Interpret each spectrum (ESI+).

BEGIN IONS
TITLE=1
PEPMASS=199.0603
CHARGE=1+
88.9685 8
95.0492 20 C6H7O+ (loss of C3H4O4)
98.9754 4
100.0756 8
106.9921 5
107.9505 4
123.0442 15 C7H7O2+ (loss of C2H4O3)
125.0026 11
125.9613 6
128.9508 44
131.9744 4
135.9454 16
140.0468 100 C7H8O3+•
140.0722 16
141.0521 8
141.0759 4
146.9614 30
153.9561 11
155.0703 23 C8H11O3+ (loss of CO2)
155.9769 5
158.0032 5
158.9613 13
168.0542 11
176.0140 4
176.9839 9
177.0595 6
177.9565 5
181.0497 5 C9H9O4+ (loss of H2O)
END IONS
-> [M+H]+ of C9H10O5; a weak lead is Syringic acid, COc1cc(C(=O)O)cc(OC)c1O or something close to it. Likely class: Benzene and substituted derivatives. Estimated probability 0.54. Elutes at 1.4 min.
Structure candidates for C9H10O5 [M+H]+, most likely first: Syringic acid, COc1cc(C(=O)O)cc(OC)c1O, p=42%; 3-Hydroxy-4,5-dimethoxybenzoic acid, COc1cc(C(=O)O)cc(O)c1OC, p=18%; not listed, p=40%

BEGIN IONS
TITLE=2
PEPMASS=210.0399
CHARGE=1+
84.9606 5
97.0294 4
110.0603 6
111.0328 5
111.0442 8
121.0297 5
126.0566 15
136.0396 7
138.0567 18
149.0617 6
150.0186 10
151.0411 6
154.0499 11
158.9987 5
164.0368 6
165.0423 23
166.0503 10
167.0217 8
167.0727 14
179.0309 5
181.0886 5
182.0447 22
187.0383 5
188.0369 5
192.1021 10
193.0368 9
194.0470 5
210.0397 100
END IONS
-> Ion formula C9H8NO5+; adduct and structure open. This scan alone may not settle the call. Elutes at 1.4 min.

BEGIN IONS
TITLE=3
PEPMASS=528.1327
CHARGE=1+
98.9795 5
98.9853 23
102.0571 4
108.9852 5
109.0294 6 C6H5O2+
127.0399 9 C6H7O3+
140.0694 9
170.0236 63
171.0260 6
176.2152 4
183.0077 7
188.0331 9
248.7262 5
299.9656 6
338.9846 6 C9H7O14+ (loss of C11H20NNa)
350.0844 100 C14H17NNaO8+ (loss of C6H10O6)
351.0925 19 C13H19O11+ (loss of C7H8NNaO3)
END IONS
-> [M+Na]+ of C20H27NO14; probably DIBOA + O-Hex-Hex, O=C1C(OC2OC(CO)C(OC3OC(CO)C(O)C(O)C3O)C(O)C2O)Oc2ccccc2N1O or a near isomer. Likely class: Benzoxazines. Another ion of the same compound would help confirm this. Estimated probability 0.84. Elutes at 1.4 min.

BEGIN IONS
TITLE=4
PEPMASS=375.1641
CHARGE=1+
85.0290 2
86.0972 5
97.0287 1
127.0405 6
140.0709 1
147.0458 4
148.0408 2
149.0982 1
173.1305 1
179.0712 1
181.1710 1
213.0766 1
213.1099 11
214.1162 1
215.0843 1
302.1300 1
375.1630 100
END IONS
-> Low-mass fragments fit 140.0709 C7H10NO2+, 97.0287 C5H5O2+, 85.0290 C4H5O2+. Elutes at 1.5 min.

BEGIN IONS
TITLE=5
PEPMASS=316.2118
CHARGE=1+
81.0707 3
84.0808 6 C5H10N+
85.0286 6 C4H5O2+
85.0657 5 C5H9O+
86.0972 4
99.0441 6 C5H7O2+
102.0924 5 C5H12NO+
115.0391 6 C5H7O3+
116.0714 2
121.0286 5 C7H5O2+ (loss of C9H25NO3)
123.1169 7 C9H15+ (loss of C7H15NO5)
137.0598 30 C8H9O2+ (loss of C8H21NO3)
139.0390 18 C7H7O3+ (loss of C9H23NO2)
144.0673 3
153.0559 2
155.0682 7
159.0654 24 C7H11O4+ (loss of C9H19NO)
176.0918 22 C7H14NO4+ (loss of C9H16O)
185.0447 3
188.1309 3
203.0555 4
216.1233 92 C10H18NO4+ (loss of C6H12O)
217.1265 14
316.2113 100 precursor
END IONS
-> [M+H]+ of C16H29NO5; best candidate, uncertain: COC(=O)CCC(=O)OCCN1C(C)(C)CC(O)CC1(C)C. Estimated probability 0.61. Elutes at 1.5 min.
Structure candidates for C16H29NO5 [M+H]+, most likely first: COC(=O)CCC(=O)OCCN1C(C)(C)CC(O)CC1(C)C, p=61%; C=C(CC(=O)OC)OOCCN1C(C)(C)CC(O)CC1(C)C, p=6%; COC(=O)CCC(=O)OCCN1C(C)(C)CCC(O)C1(C)C, p=3%; not listed, p=30%

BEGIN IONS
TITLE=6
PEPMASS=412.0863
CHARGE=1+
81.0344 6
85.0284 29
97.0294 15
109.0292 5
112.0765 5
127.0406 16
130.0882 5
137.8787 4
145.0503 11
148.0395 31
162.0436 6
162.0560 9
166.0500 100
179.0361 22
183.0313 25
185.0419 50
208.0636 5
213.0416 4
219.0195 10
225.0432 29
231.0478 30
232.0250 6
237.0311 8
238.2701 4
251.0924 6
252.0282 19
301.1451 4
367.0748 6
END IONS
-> Low-mass fragments fit 112.0765 C6H10NO+, 109.0292 C6H5O2+, 85.0284 C4H5O2+. Elutes at 1.5 min.

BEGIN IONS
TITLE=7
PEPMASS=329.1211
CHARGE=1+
81.0340 2
85.0290 5 C4H5O2+
86.0974 3
88.0402 2
89.0605 3
97.0295 3
110.0607 4
110.0719 3
123.0447 2
124.0876 3
127.0407 4
133.0869 2
147.0456 4
167.0679 100 C7H12NaO3+ (loss of C6H10O5)
168.0314 16
168.0720 5
185.0448 18 C8H9O5+ (loss of C5H13NaO3)
203.0537 7 C6H12NaO6+ (loss of C7H10O2)
234.1027 3
237.9100 3
282.1845 5
284.0103 5
287.1151 10
329.1205 67 precursor
END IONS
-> Best ion formula, uncertain: C13H22NaO8+. This scan alone may not settle the call. Estimated probability 0.72. Elutes at 1.5 min.

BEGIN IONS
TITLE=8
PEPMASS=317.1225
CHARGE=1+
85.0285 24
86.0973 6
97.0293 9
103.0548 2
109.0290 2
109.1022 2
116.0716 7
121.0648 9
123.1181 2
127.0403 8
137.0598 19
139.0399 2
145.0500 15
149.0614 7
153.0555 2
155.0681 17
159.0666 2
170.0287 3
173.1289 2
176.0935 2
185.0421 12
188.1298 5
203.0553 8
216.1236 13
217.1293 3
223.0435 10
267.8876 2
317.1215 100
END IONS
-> Neutral losses: C6H12O6 to 137.0598. Low-mass fragments fit 159.0666 C8H7N4+, 121.0648 C8H9O+, 109.0290 C6H5O2+, 103.0548 C8H7+, 85.0285 C4H5O2+. Elutes at 1.5 min.

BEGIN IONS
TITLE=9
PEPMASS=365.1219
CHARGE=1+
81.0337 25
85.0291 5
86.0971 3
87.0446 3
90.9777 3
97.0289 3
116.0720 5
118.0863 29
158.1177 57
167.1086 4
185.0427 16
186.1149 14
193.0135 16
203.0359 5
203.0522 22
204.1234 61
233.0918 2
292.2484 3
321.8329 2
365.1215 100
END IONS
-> Best ion formula, uncertain: C16H22NaO8+. This scan alone may not settle the call. Elutes at 1.5 min.

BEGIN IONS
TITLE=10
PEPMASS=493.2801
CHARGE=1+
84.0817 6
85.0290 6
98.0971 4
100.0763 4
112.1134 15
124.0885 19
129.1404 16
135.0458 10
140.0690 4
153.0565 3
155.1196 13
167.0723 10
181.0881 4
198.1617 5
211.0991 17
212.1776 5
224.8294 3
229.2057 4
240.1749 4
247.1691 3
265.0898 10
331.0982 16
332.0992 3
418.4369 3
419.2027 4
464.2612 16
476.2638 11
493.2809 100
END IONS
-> Ion formula C28H37N4O4+; adduct and structure open. This scan alone may not settle the call. Elutes at 1.5 min.

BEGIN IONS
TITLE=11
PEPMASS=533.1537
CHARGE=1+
76.0223 5 C2H6NS+
84.0452 5 C4H6NO+
130.0516 13
138.0565 11
162.0244 12 C8H6N2S+•
166.0499 16 C8H8NO3+
170.0288 10 C3H8NO7+
174.0575 5
177.0330 51
179.0490 27
185.0399 5 C3H9N2O7+
194.0465 8
196.0428 100 C9H10NO2S+
197.0486 9
198.0220 24 C8H8NO3S+
210.0220 27 C9H8NO3S+
231.0467 14
233.0597 18
251.0524 17 C16H11OS+
252.0339 4
299.0691 36 C12H15N2O5S+
300.0756 4 C9H18NO8S+
309.0586 9 C18H13O3S+
337.0542 12
354.0823 11
404.1201 10 C16H22NO11+ (loss of C4H7N3S)
458.1331 14 C14H26N4O11S+•
533.1561 4 precursor
END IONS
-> Ion C20H29N4O11S+, likely [M+H]+ of C20H28N4O11S; structure open. Likely class: Carboxylic acids and derivatives. Estimated probability 0.79. Elutes at 1.5 min.

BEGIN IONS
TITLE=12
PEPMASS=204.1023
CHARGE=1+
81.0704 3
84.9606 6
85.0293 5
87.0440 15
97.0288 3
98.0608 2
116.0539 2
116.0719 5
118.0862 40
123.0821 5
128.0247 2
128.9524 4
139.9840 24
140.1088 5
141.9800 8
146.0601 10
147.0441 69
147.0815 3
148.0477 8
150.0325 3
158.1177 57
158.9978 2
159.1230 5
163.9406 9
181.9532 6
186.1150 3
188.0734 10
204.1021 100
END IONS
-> Ion formula C12H14NO2+; adduct and structure open. This scan alone may not settle the call. Elutes at 1.5 min.

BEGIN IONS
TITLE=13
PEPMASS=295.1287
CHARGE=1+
84.0445 17 C4H6NO+
84.9600 3
85.0285 5 C4H5O2+
97.1011 3
120.0809 89 C8H10N+ phenylalanine immonium
121.0842 9
130.0498 7 C5H8NO3+ (piece *C(=O)CCC(N)C(=O)O)
131.0491 4
145.0288 3
149.0599 3
161.0598 2
166.0864 48 C9H12NO2+ (piece *NC(Cc1ccccc1)C(=O)O)
167.0900 5
177.0546 47 C10H9O3+ (loss of C4H10N2O2)
178.0582 3
186.0913 9 C12H12NO+ (loss of C2H7NO4)
204.9335 3
210.0215 2
232.0972 7 C13H14NO3+ (loss of CH5NO2)
232.9283 15
234.1125 100 C13H16NO3+ (loss of CH3NO2)
235.1157 9
250.9388 9
278.1015 6 C14H16NO5+ (loss of NH3)
295.1276 5 precursor
END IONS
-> Likely Glutamylphenylalanine, NC(CCC(=O)NC(Cc1ccccc1)C(=O)O)C(=O)O (C14H18N2O5, [M+H]+). Likely class: Carboxylic acids and derivatives. Estimated probability 0.72. Elutes at 1.5 min.
Structure candidates for C14H18N2O5 [M+H]+, most likely first: Glutamylphenylalanine, NC(CCC(=O)NC(Cc1ccccc1)C(=O)O)C(=O)O, p=72%; not listed, p=28%

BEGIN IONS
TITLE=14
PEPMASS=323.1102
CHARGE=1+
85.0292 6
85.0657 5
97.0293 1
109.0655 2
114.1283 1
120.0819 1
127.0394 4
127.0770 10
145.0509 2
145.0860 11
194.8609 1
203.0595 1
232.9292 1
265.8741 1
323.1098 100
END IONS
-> Low-mass fragments fit 145.0860 C7H13O3+, 145.0509 C7H5N4+, 127.0394 C6H7O3+, 114.1283 C7H16N+, 109.0655 C7H9O+. Elutes at 1.5 min.

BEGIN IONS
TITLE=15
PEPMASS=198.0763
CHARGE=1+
88.9685 3
100.0757 5 C5H10NO+ (loss of C4H2O3)
106.9920 4
122.0601 7 C7H8NO+ (loss of C2H4O3)
123.0441 11 C7H7O2+ (loss of C2H5NO2)
125.0026 7
125.0472 3
128.9508 15
135.9454 5
138.0550 2
139.0628 2
140.0707 100 C7H10NO2+ (loss of C2H2O2)
141.0742 10
146.9615 11
150.0550 4 C8H8NO2+ (loss of CH4O2)
152.0704 3
153.9561 3
158.0032 4
158.9614 5
174.9850 3
176.0133 2
176.9808 3
180.0656 2
198.0761 15 precursor
END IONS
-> Ion C9H12NO4+, likely [M+H]+ of C9H11NO4; structure open. This scan alone may not settle the call. Estimated probability 0.72. Elutes at 1.5 min.

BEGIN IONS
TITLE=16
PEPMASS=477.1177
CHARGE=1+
109.0522 4
124.0393 5 C6H6NO2+
153.0005 4
162.0186 4
169.0193 3
170.0271 7 C7H8NO2S+
180.0117 3
180.0292 13 C8H6NO4+
208.0063 4 C9H6NO3S+
210.0220 8 C9H8NO3S+
226.0170 100 C9H8NO4S+
227.0201 12
228.0117 3
297.0533 8 C12H13N2O5S+ (loss of C6H12O6)
315.0638 27 C12H15N2O6S+ (loss of C6H10O5)
316.0672 5
END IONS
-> Ion C18H25N2O11S+, likely [M+H]+ of C18H24N2O11S; structure open. Estimated probability 0.74. Elutes at 1.5 min.

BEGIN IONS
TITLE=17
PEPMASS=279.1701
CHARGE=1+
83.0105 3
86.0965 4 C5H12N+ (loss of C10H11NO3)
103.1230 5 C5H15N2+ (loss of C10H8O3)
145.0285 20 C9H5O2+ (loss of C6H18N2O)
177.0547 100 C10H9O3+ (loss of C5H14N2)
178.0581 13
188.0318 7
218.0424 3
248.0533 6
279.1700 18 precursor
END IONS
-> [M+H]+ of C15H22N2O3; best candidate, uncertain: Feruloylcadaverine, COc1cc(C=CC(=O)NCCCCCN)ccc1O. Likely class: Cinnamic acids and derivatives. Estimated probability 0.66. Elutes at 1.6 min.
Structure candidates for C15H22N2O3 [M+H]+, most likely first: Feruloylcadaverine, COc1cc(C=CC(=O)NCCCCCN)ccc1O, p=66%; not listed, p=34%

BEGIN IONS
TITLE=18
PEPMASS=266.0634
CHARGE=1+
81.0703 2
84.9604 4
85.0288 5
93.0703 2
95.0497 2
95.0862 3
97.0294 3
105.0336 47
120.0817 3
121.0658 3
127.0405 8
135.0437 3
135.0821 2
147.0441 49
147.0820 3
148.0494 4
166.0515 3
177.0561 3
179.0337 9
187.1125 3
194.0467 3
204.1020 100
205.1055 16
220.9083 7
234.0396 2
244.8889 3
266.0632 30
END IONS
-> Best ion formula, uncertain: C10H13NNaO6+. Another ion of the same compound would help confirm this. Elutes at 1.6 min.

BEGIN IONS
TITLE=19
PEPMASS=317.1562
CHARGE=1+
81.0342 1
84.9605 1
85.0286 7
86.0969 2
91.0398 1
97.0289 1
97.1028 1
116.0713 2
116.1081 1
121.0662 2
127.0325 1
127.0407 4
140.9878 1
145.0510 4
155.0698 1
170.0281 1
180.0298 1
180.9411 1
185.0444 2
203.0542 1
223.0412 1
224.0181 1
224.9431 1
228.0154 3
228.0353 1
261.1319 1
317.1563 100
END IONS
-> Low-mass fragments fit 145.0510 C7H5N4+, 116.0713 C5H10NO2+, 97.0289 C5H5O2+, 86.0969 C5H12N+, 85.0286 C4H5O2+, 81.0342 C5H5O+. Elutes at 1.6 min.

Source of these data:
Organism: Zea mays
Mass spectrometer: Q-Exactive
Preparation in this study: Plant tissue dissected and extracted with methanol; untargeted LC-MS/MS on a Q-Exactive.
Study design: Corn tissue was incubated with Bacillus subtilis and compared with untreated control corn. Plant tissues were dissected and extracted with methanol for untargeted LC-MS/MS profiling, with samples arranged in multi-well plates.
This injection: treatment: untreated control; material: corn plant tissue; extract: methanol
Dataset: Corn-Bacillus Interaction V
Tags: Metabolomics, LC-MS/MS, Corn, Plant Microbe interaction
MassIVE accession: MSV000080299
